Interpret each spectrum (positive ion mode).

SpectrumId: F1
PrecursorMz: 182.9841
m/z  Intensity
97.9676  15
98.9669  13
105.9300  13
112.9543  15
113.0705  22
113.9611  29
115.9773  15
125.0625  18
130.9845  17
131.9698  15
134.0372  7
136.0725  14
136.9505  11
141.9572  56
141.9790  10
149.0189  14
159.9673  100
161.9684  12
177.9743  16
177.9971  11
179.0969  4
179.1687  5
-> Likely inorganic or metal-containing ion. tR 1.5 min.

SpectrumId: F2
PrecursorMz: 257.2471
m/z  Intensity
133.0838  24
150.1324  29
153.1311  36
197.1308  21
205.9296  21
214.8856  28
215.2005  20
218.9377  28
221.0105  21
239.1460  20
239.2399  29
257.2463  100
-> Tentative composition C16H33O2+. A better scan would help confirm this. Much of the strong signal is not assigned to this ion. tR 1.5 min.

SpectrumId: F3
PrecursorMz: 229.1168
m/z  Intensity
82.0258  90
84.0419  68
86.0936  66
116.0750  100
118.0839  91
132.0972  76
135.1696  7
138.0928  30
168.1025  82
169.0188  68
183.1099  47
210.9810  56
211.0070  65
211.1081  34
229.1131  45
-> The ion is C10H17N2O4+. A better scan would help confirm this. tR 1.5 min.

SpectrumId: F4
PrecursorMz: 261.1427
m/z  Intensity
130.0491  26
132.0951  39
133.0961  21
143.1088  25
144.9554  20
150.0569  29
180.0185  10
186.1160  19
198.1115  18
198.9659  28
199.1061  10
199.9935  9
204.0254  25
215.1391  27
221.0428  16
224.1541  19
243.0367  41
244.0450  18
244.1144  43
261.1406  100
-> Losses from the precursor: NH3 to 244.1144. Fragments with one fitting formula: 133.0961 C5H13N2O2+. Formula: undetermined. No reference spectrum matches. tR 1.6 min.

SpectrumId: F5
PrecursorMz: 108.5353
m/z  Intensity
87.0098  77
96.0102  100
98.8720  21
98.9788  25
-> Likely inorganic or metal-containing ion. A better scan would help confirm this. tR 1.7 min.

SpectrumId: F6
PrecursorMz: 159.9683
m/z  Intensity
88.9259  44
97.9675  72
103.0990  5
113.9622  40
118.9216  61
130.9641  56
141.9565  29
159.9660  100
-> Losses from the precursor: H2O to 141.9565, CH2O2 to 113.9622. Formula: undetermined. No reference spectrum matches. tR 1.6 min.

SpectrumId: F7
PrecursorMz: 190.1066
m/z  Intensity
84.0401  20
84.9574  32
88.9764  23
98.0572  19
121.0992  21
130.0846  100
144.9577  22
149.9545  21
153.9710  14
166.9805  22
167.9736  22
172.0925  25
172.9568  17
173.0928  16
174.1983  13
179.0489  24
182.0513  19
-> Tentative composition C8H16NO4+. A better scan would help confirm this. Much of the strong signal is not assigned to this ion. tR 2.0 min.

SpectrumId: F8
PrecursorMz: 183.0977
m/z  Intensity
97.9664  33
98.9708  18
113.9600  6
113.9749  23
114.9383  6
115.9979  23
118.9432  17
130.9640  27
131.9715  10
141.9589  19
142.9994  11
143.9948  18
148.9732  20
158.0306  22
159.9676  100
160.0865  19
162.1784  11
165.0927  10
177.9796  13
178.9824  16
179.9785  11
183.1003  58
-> Likely inorganic or metal-containing ion. A better scan would help confirm this. tR 1.6 min.

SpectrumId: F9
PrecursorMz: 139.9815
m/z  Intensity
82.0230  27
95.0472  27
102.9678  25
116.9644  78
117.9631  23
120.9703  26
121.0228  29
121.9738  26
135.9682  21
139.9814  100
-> Likely inorganic or metal-containing ion. A better scan would help confirm this. tR 1.9 min.

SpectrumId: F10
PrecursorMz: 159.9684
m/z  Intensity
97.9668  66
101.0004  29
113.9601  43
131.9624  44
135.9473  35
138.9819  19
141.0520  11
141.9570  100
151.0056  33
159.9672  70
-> Likely inorganic or metal-containing ion. A better scan would help confirm this. tR 1.6 min.

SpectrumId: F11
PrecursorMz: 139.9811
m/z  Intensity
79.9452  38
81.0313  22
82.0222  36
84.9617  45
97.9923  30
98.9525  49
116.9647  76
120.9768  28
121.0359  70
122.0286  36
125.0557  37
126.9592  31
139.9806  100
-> Likely inorganic or metal-containing ion. A better scan would help confirm this. tR 1.6 min.

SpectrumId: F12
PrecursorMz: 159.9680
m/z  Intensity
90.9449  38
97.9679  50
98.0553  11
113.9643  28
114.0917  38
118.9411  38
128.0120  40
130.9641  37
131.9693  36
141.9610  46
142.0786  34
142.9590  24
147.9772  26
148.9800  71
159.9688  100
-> Likely inorganic or metal-containing ion. A better scan would help confirm this. tR 1.5 min.

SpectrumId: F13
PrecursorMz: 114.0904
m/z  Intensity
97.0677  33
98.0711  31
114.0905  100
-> The ion is C6H12NO+. A better scan would help confirm this. tR 1.9 min.

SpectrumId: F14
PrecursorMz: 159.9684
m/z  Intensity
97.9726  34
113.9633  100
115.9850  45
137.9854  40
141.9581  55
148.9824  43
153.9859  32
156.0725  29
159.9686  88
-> Tentative composition C4H2NO4S+. A better scan would help confirm this. tR 1.6 min.

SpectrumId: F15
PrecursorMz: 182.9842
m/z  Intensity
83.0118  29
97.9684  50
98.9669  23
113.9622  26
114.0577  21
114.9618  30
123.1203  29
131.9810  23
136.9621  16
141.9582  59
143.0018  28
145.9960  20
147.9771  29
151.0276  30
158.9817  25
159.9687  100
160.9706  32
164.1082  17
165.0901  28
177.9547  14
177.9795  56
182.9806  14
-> Likely inorganic or metal-containing ion. A better scan would help confirm this. tR 1.6 min.

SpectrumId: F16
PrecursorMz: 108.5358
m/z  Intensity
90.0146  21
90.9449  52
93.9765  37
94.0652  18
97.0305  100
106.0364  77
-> Likely inorganic or metal-containing ion. A better scan would help confirm this. tR 1.5 min.

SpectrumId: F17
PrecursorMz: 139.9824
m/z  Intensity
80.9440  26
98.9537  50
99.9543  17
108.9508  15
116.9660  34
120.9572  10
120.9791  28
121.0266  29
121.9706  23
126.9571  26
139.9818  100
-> Likely inorganic or metal-containing ion. A better scan would help confirm this. tR 1.7 min.

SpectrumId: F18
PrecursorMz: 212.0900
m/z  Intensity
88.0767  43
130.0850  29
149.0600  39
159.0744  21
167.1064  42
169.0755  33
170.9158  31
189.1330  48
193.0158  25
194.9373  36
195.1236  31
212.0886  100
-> Tentative composition C8H15NNaO4+. Another ion of the same compound would help confirm this. Much of the strong signal is not assigned to this ion. tR 1.9 min.

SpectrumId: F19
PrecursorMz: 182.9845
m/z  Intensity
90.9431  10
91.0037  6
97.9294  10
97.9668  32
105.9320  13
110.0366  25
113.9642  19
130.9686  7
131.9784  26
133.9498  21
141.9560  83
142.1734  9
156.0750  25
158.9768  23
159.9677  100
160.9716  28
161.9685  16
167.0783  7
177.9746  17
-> Likely inorganic or metal-containing ion. tR 1.5 min.

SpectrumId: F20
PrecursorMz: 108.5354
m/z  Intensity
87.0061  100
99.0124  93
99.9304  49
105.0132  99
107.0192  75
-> Likely inorganic or metal-containing ion. A better scan would help confirm this. tR 1.6 min.

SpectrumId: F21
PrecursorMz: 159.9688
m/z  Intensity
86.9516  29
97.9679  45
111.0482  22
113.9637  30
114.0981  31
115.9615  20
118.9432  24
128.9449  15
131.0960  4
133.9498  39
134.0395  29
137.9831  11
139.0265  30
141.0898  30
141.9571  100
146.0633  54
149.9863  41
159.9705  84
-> Tentative composition C4H2NO4S+. A better scan would help confirm this. Much of the strong signal is not assigned to this ion. tR 1.5 min.

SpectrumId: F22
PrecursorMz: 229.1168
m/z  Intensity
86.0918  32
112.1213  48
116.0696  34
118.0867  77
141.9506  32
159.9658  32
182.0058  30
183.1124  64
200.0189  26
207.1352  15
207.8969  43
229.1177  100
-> The ion is C10H17N2O4+. A better scan would help confirm this. tR 1.5 min.

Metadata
Organism: Homo sapiens
MS platform: maXis
Sample: material: skin swab, Arm; clinical group: healthy; treatment: personal products before study; method: C18 positive ESI, maXis Q-TOF; time: week 0
Project: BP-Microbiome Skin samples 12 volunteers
